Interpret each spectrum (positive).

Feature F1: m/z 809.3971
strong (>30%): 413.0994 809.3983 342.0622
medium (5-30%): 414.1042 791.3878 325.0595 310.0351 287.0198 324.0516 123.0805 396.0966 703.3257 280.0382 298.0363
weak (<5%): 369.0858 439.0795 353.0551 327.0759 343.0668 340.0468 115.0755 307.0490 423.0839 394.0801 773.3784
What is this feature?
Neutral losses: H2O to 791.3878. By mass alone: 123.0805 C8H11O+. RT 439 s.

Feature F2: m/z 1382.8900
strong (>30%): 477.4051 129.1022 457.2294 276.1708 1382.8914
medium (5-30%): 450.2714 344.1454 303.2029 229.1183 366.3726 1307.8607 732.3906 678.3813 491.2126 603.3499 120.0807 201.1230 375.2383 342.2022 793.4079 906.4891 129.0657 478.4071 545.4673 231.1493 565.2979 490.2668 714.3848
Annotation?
Neutral losses: C2H5NO2 to 1307.8607. By mass alone: 129.0657 C5H9N2O2+, 120.0807 C8H10N+. RT 472 s.

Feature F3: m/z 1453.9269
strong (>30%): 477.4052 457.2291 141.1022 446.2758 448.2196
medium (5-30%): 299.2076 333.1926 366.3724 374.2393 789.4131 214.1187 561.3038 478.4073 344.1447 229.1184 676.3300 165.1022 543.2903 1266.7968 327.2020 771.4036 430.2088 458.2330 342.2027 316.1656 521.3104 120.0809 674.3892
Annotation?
By mass alone: 120.0809 C8H10N+. RT 473 s.

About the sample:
Source: Streptomyces sp.
Acquired on: Q Exactive
Preparation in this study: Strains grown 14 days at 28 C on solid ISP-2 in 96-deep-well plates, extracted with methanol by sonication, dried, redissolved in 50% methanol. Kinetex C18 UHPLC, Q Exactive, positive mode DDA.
Medium: ISP-2 agar
Time: 14 days
Method: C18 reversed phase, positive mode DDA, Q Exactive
Extract: methanol
Material: culture extract
Project: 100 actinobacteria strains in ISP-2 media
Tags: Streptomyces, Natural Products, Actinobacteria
